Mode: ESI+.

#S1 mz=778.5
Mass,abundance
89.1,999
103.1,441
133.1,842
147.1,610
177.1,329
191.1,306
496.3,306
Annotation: Ion formula probably C42H78NNaO8P+. The call may need more than this one scan. The spectrum may be mixed. Elutes at 4.6 min. CE 20.

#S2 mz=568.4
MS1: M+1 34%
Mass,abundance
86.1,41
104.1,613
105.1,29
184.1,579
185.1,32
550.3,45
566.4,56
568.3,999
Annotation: The ion is C30H50NO9+. A better scan would help confirm this. Elutes at 5.7 min. CE 20.

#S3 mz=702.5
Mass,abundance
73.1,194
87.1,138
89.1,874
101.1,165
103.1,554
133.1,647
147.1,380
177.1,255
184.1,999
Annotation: Ion formula probably C34H72NO13+. The call may need more than this one scan. The spectrum may be mixed. Elutes at 5.3 min. CE 20.

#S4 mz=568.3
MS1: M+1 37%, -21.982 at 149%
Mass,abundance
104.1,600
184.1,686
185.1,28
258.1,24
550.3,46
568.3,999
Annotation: The ion is C30H51NO7P+. A better scan would help confirm this. Elutes at 5.6 min. CE 20.

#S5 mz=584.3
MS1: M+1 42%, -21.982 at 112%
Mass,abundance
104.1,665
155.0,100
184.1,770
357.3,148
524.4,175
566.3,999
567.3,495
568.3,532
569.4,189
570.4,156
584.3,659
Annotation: The ion is C30H51NO8P+. A better scan would help confirm this. Elutes at 5.7 min. CE 20.

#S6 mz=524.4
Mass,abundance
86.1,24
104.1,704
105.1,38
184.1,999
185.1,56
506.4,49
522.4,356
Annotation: Ion formula probably C26H53NO7P+. What was isolated is the M+2 isotope of that ion. Elutes at 4.7 min. CE 20.

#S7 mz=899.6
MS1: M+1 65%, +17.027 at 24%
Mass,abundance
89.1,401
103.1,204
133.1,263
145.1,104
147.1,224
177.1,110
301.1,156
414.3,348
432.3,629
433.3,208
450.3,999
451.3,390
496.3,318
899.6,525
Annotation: The ion is C52H87N2O10+. A better scan would help confirm this. Elutes at 5.4 min. CE 20.
Chance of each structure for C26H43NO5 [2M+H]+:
- Glycoursodeoxycholic acid, CC(CCC(=O)NCC(=O)O)C1CCC2C3C(O)CC4CC(O)CCC4(C)C3CCC12C 0.30
- glycodeoxycholic acid, CC(CCC(=O)NCC(=O)O)C1CCC2C3CCC4CC(O)CCC4(C)C3CC(O)C12C 0.05
- Glycohyodeoxycholic acid, CC(CCC(=O)NCC(=O)O)C1CCC2C3CC(O)C4CC(O)CCC4(C)C3CCC12C 0.05
- not listed 0.60

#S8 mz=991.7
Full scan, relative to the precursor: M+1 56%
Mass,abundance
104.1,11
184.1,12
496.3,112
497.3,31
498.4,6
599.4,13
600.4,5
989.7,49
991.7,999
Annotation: Ion formula probably C48H101N2O14P2+. This ion alone may not settle the call. Elutes at 4.6 min. CE 20.

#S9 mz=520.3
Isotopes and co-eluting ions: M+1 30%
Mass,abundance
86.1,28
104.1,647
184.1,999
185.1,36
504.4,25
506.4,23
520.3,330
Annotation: The ion is C26H51NO7P+. A better scan would help confirm this. Elutes at 5.6 min. CE 20.

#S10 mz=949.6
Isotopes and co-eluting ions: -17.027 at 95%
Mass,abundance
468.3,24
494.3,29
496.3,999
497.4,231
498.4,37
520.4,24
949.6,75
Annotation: Ion formula probably C52H89N2O13+. This ion alone may not settle the call. Elutes at 5.7 min. CE 20.

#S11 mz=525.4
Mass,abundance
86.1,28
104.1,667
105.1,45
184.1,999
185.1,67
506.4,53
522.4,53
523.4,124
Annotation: Ion formula probably C25H54N2O7P+. A better scan would help confirm this. Elutes at 4.6 min. CE 20.

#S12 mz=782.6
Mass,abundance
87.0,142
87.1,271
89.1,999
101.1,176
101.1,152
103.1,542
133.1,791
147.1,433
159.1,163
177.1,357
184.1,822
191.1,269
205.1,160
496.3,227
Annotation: Ion formula probably C44H79NO8P+. What was isolated is the M+2 isotope of that ion. The spectrum may be mixed. Elutes at 5.2 min. CE 20.

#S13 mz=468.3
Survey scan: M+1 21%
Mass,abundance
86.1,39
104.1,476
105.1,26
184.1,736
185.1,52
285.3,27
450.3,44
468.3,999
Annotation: Ion formula probably C26H44NO6+. What was isolated is the M+2 isotope of that ion. Elutes at 4.6 min. CE 20.

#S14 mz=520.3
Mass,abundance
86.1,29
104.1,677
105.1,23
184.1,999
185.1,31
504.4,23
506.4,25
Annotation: The ion is C26H51NO7P+. A better scan would help confirm this. Elutes at 5.8 min. CE 20.

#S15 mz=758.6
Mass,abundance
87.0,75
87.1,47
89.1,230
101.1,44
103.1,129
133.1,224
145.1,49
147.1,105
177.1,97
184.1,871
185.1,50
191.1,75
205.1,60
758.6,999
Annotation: The ion is C42H81NO8P+. A better scan would help confirm this. The spectrum may be mixed. Elutes at 5.5 min. CE 20.

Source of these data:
Sample origin: Homo sapiens
Instrument: Bruker Impact II QqTOF
Study design: Serum metabolomics of adults with NAFLD-related cirrhosis, grouped as compensated or decompensated at baseline. The study asks whether serum metabolic signatures support gut microbial signatures of hepatic decompensation.
Preparation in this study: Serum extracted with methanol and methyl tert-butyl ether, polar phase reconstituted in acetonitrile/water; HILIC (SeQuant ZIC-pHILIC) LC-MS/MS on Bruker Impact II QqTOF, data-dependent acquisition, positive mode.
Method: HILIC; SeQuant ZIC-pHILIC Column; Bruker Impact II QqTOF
Clinical group: compensated NAFLD-related cirrhosis
Material: serum
Title: Cirrhosis-related metabolomics study
